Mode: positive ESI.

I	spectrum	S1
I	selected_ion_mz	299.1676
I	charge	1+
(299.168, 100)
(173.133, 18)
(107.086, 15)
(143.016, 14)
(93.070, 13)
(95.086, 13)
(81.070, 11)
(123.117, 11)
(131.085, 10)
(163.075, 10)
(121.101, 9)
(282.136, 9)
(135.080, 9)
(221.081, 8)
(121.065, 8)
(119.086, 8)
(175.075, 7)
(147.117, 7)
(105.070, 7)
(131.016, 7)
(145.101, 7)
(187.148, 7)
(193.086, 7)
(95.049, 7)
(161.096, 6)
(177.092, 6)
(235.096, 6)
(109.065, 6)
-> Ion formula probably C16H27O3S+. This scan alone may not settle the call. Estimated probability 0.74. tR 4.5 min.
Peaks:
- m/z 81.070 C6H9+
- m/z 93.070 C7H9+
- m/z 95.049 C6H7O+
- m/z 95.086 C7H11+
- m/z 105.070 C8H9+
- m/z 107.086 C8H11+
- m/z 109.065 C7H9O+
- m/z 119.086 C9H11+
- m/z 121.065 C8H9O+
- m/z 121.101 C9H13+
- m/z 123.117 C9H15+
- m/z 131.016 C5H7O2S+
- m/z 131.085 C10H11+
- m/z 135.080 C9H11O+
- m/z 143.016 C6H7O2S+
- m/z 145.101 C11H13+
- m/z 147.117 C11H15+
- m/z 161.096 C11H13O+
- m/z 163.075 C10H11O2+
- m/z 173.133 C13H17+
- m/z 177.092 C11H13O2+
- m/z 187.148 C14H19+
- m/z 193.086 C11H13O3+
- m/z 299.168 precursor

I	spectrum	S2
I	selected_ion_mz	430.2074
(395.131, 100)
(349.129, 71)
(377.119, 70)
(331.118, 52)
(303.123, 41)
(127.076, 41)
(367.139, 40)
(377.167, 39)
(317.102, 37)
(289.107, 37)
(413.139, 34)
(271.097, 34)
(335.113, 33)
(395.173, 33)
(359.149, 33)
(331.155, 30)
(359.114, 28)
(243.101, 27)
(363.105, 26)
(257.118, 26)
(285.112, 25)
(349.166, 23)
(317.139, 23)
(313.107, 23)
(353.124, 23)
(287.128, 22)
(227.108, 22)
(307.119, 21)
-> Reads as metal adduct ion. Estimated probability 0.71. tR 4.5 min.

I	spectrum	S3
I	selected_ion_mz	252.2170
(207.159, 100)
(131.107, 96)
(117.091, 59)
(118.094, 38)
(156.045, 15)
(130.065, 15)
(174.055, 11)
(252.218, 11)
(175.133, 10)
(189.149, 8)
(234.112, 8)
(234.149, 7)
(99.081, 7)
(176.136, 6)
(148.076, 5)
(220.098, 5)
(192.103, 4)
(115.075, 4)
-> Likely formula C12H26O4 ([M+NH4]+, ion C12H30NO4+). Class: Organooxygen compounds. Estimated probability 0.90. tR 4.6 min.
Peaks:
- m/z 99.081 C6H11O+
- m/z 115.075 C6H11O2+
- m/z 117.091 C6H13O2+
- m/z 131.107 C7H15O2+
- m/z 175.133 C9H19O3+ (loss of C3H11NO)
- m/z 189.149 C10H21O3+ (loss of C2H9NO)
- m/z 207.159 C10H23O4+ (loss of C2H7N)
- m/z 252.218 precursor

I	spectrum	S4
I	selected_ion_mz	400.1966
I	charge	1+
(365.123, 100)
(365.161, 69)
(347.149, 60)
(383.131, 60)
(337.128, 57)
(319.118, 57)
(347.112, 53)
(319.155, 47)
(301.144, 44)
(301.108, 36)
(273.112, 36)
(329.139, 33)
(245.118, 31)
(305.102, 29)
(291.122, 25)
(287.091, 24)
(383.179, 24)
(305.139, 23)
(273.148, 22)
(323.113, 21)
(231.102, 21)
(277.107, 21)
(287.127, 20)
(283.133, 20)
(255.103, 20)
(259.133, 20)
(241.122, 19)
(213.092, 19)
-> Likely formula C19H26O8 ([M+NH4]+, ion C19H30NO8+). Estimated probability 0.96. tR 4.7 min.
Peaks:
- m/z 213.092 C14H13O2+
- m/z 241.122 C16H17O2+
- m/z 255.103 C16H15O3+
- m/z 259.133 C16H19O3+
- m/z 273.112 C16H17O4+
- m/z 273.148 C17H21O3+
- m/z 283.133 C18H19O3+
- m/z 287.091 C16H15O5+
- m/z 287.127 C17H19O4+
- m/z 291.122 C16H19O5+
- m/z 301.108 C17H17O5+ (loss of C2H13NO3)
- m/z 301.144 C18H21O4+ (loss of CH9NO4)
- m/z 305.102 C16H17O6+ (loss of C3H13NO2)
- m/z 305.139 C17H21O5+ (loss of C2H9NO3)
- m/z 319.118 C17H19O6+ (loss of C2H11NO2)
- m/z 319.155 C18H23O5+ (loss of CH7NO3)
- m/z 323.113 C16H19O7+ (loss of C3H11NO)
- m/z 329.139 C19H21O5+ (loss of H9NO3)
- m/z 337.128 C17H21O7+ (loss of C2H9NO)
- m/z 347.149 C19H23O6+ (loss of 2 H2O + NH3)
- m/z 365.161 C19H25O7+ (loss of H2O + NH3)

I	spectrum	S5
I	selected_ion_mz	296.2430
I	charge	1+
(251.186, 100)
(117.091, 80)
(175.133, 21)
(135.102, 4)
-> [M+NH4]+ of C14H30O5; best candidate, uncertain: CCOCC(C)OCC(C)OCC(C)OCC(C)O. Class: Organooxygen compounds. Estimated probability 0.62. tR 4.7 min.
Candidates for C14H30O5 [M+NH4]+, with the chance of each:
- CCOCC(C)OCC(C)OCC(C)OCC(C)O (62%)
- 2-[2-[2-(2-ethoxypropoxy)propoxy]propoxy]propan-1-ol, CCOC(C)COC(C)COC(C)COC(C)CO (6%)
- none of these (32%)
Peaks:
- m/z 117.091 C6H13O2+
- m/z 135.102 C6H15O3+
- m/z 251.186 C12H27O5+ (loss of C2H7N)

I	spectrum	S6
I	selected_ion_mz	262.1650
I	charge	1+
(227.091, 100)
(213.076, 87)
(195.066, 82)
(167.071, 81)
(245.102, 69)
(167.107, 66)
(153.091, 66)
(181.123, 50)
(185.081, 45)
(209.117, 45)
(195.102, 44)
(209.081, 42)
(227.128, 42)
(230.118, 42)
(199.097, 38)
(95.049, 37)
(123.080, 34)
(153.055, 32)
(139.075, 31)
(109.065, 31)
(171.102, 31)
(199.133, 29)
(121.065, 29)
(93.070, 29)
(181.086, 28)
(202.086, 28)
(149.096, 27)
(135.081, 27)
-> Ion formula probably C12H24NO5+. Estimated probability 0.84. tR 4.7 min.
Peaks:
- m/z 93.070 C7H9+
- m/z 95.049 C6H7O+
- m/z 109.065 C7H9O+
- m/z 121.065 C8H9O+
- m/z 123.080 C8H11O+
- m/z 135.081 C9H11O+
- m/z 139.075 C8H11O2+
- m/z 149.096 C10H13O+
- m/z 153.091 C9H13O2+
- m/z 167.071 C9H11O3+ (loss of C3H13NO2)
- m/z 167.107 C10H15O2+ (loss of C2H9NO3)
- m/z 171.102 C9H15O3+ (loss of C3H9NO2)
- m/z 181.086 C10H13O3+ (loss of C2H11NO2)
- m/z 181.123 C11H17O2+ (loss of CH7NO3)
- m/z 185.081 C9H13O4+ (loss of C3H11NO)
- m/z 195.102 C11H15O3+ (loss of CH9NO2)
- m/z 199.097 C10H15O4+ (loss of C2H9NO)
- m/z 199.133 C11H19O3+ (loss of CH5NO2)
- m/z 209.117 C12H17O3+ (loss of 2 H2O + NH3)
- m/z 227.128 C12H19O4+ (loss of H2O + NH3)

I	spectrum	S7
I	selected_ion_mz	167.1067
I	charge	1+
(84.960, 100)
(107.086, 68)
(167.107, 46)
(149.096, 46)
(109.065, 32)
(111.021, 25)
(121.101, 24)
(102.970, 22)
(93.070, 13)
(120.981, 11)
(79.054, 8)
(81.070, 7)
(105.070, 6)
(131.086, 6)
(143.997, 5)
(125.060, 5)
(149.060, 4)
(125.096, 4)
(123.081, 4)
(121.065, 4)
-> The ion is C10H15O2+. Estimated probability 1.00. tR 4.7 min.
Peaks:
- m/z 79.054 C6H7+ (loss of C4H8O2)
- m/z 81.070 C6H9+ (loss of C4H6O2)
- m/z 93.070 C7H9+ (loss of C3H6O2)
- m/z 105.070 C8H9+ (loss of C2H6O2)
- m/z 107.086 C8H11+ (loss of C2H4O2)
- m/z 109.065 C7H9O+ (loss of C3H6O)
- m/z 121.065 C8H9O+ (loss of C2H6O)
- m/z 121.101 C9H13+ (loss of CH2O2)
- m/z 123.081 C8H11O+ (loss of C2H4O)
- m/z 125.060 C7H9O2+ (loss of C3H6)
- m/z 125.096 C8H13O+ (loss of C2H2O)
- m/z 131.086 C10H11+ (loss of 2 H2O)
- m/z 149.096 C10H13O+ (loss of H2O)
- m/z 167.107 precursor

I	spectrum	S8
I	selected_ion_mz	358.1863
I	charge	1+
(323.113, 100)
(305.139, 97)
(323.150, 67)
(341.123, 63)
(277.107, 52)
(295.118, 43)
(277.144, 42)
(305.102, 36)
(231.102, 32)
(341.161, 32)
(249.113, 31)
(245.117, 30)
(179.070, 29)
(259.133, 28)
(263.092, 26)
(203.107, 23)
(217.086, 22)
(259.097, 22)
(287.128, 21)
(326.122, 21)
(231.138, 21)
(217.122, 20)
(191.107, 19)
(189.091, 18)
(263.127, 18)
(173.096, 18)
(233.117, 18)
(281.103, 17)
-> Likely formula C17H24O7 ([M+NH4]+, ion C17H28NO7+). Estimated probability 0.90. tR 4.8 min.
Peaks:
- m/z 173.096 C12H13O+
- m/z 179.070 C10H11O3+
- m/z 189.091 C12H13O2+
- m/z 191.107 C12H15O2+
- m/z 217.122 C14H17O2+
- m/z 231.102 C14H15O3+
- m/z 231.138 C15H19O2+
- m/z 233.117 C14H17O3+
- m/z 245.117 C15H17O3+
- m/z 249.113 C14H17O4+
- m/z 259.097 C15H15O4+ (loss of C2H13NO3)
- m/z 259.133 C16H19O3+ (loss of CH9NO4)
- m/z 263.092 C14H15O5+ (loss of C3H13NO2)
- m/z 277.107 C15H17O5+ (loss of C2H11NO2)
- m/z 277.144 C16H21O4+ (loss of CH7NO3)
- m/z 281.103 C14H17O6+ (loss of C3H11NO)
- m/z 287.128 C17H19O4+ (loss of H9NO3)
- m/z 295.118 C15H19O6+ (loss of C2H9NO)
- m/z 305.139 C17H21O5+ (loss of 2 H2O + NH3)
- m/z 323.150 C17H23O6+ (loss of H2O + NH3)
- m/z 341.161 C17H25O7+ (loss of NH3)

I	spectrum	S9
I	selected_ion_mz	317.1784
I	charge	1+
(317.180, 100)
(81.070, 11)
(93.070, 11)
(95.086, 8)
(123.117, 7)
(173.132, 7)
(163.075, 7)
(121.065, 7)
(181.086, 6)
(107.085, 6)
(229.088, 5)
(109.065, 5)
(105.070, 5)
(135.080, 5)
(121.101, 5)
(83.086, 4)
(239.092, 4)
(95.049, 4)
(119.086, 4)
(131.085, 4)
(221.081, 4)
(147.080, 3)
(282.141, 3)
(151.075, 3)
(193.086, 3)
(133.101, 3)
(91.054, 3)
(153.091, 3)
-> Neutral losses: H2O + NH3 to 282.141. By mass alone: 173.132 C13H17+, 133.101 C10H13+, 131.085 C10H11+, 123.117 C9H15+, 121.101 C9H13+, 119.086 C9H11+, 109.065 C7H9O+, 107.085 C8H11+, 105.070 C8H9+, 95.086 C7H11+, 95.049 C6H7O+, 93.070 C7H9+, 91.054 C7H7+, 83.086 C6H11+, 81.070 C6H9+. Formula candidates: C16H29O4S+ (87% of fragment height). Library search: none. tR 4.8 min.

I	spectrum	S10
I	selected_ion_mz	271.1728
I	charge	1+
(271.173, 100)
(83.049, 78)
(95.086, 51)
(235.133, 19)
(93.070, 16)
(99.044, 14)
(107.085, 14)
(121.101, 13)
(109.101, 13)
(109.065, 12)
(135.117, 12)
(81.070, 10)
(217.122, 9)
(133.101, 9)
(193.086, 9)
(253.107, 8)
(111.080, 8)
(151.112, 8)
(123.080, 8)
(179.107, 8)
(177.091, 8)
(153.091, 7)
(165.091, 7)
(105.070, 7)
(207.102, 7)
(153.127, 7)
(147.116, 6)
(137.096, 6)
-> Formula candidates: C15H27O2S+ (79% of fragment height). Assuming C15H27O2S+: peaks explained: 179.107 C11H15O2+, 165.091 C10H13O2+, 153.127 C10H17O+, 153.091 C9H13O2+, 151.112 C10H15O+, 147.116 C11H15+, 137.096 C9H13O+, 135.117 C10H15+, 133.101 C10H13+, 123.080 C8H11O+, 121.101 C9H13+, 111.080 C7H11O+, 109.101 C8H13+, 109.065 C7H9O+, 107.085 C8H11+, 105.070 C8H9+, 99.044 C5H7O2+, 95.086 C7H11+, 93.070 C7H9+, 83.049 C5H7O+, 81.070 C6H9+. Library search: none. tR 4.9 min.

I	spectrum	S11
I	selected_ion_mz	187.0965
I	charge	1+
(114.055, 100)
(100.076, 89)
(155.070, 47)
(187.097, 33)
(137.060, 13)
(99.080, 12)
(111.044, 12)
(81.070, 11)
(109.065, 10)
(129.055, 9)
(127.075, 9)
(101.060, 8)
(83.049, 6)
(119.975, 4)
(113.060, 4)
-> The ion is C9H15O4+. This scan alone may not settle the call. Much of the strong signal is not assigned to this ion. tR 4.9 min.

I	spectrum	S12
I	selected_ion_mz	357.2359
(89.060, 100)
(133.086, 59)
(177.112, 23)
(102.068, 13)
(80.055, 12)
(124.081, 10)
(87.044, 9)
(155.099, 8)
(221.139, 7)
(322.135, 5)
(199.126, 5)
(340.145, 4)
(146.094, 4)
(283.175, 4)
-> By mass alone: 133.086 C6H13O3+, 89.060 C4H9O2+, 87.044 C4H7O2+. Formula: undetermined. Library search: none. tR 4.9 min.

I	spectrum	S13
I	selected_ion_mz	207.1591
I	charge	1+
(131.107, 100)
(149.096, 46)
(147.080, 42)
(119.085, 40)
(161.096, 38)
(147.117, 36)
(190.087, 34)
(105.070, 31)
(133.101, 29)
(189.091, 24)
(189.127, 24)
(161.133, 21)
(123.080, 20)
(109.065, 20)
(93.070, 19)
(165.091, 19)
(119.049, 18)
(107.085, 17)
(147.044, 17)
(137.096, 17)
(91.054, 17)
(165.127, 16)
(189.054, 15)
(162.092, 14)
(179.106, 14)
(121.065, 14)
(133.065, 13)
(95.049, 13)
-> Likely formula C10H22O4 ([M+H]+, ion C10H23O4+). tR 4.9 min.

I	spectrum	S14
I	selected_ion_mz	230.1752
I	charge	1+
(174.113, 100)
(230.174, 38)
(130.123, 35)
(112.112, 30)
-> Likely Icaridin, CCC(C)OC(=O)N1CCCCC1CCO (C12H23NO3, [M+H]+). Class: Piperidines. Estimated probability 0.81. tR 4.9 min.
Candidates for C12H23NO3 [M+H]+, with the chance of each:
- Icaridin, CCC(C)OC(=O)N1CCCCC1CCO (81%)
- none of these (19%)
Peaks:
- m/z 112.112 C7H14N+
- m/z 130.123 C7H16NO+
- m/z 174.113 C8H16NO3+ (loss of C4H8)
- m/z 230.174 precursor

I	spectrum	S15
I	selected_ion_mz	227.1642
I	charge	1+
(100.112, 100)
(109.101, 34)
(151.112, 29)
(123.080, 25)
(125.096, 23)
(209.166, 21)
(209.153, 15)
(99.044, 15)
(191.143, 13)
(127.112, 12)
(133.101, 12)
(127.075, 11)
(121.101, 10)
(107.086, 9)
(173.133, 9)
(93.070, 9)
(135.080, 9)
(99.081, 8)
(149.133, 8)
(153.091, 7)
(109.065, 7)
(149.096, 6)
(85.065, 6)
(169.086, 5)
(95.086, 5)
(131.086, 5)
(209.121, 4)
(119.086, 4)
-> Likely formula C13H22O3 ([M+H]+, ion C13H23O3+). Estimated probability 0.85. tR 5.0 min.
Candidates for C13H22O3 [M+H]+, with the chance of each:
- 6,6-dimethyl-2,5,10-undecanetrione, CC(=O)CCCC(C)(C)C(=O)CCC(C)=O (19%)
- none of these (81%)
Peaks:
- m/z 85.065 C5H9O+
- m/z 93.070 C7H9+
- m/z 95.086 C7H11+
- m/z 99.044 C5H7O2+
- m/z 99.081 C6H11O+
- m/z 107.086 C8H11+
- m/z 109.065 C7H9O+
- m/z 109.101 C8H13+
- m/z 119.086 C9H11+
- m/z 121.101 C9H13+
- m/z 123.080 C8H11O+
- m/z 125.096 C8H13O+
- m/z 127.075 C7H11O2+
- m/z 127.112 C8H15O+
- m/z 131.086 C10H11+ (loss of C3H12O3)
- m/z 133.101 C10H13+ (loss of C3H10O3)
- m/z 149.096 C10H13O+ (loss of C3H10O2)
- m/z 149.133 C11H17+ (loss of C2H6O3)
- m/z 151.112 C10H15O+ (loss of C3H8O2)
- m/z 153.091 C9H13O2+ (loss of C4H10O)
- m/z 169.086 C9H13O3+ (loss of C4H10)
- m/z 173.133 C13H17+ (loss of 3 H2O)
- m/z 191.143 C13H19O+ (loss of 2 H2O)

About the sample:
Source given for the study: environmental samples
Mass spectrometer: Q Exactive
Study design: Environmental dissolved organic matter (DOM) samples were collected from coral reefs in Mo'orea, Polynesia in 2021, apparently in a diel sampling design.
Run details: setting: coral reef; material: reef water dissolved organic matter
Project: Moorea2021 Diel PearlJam Recharge
Repository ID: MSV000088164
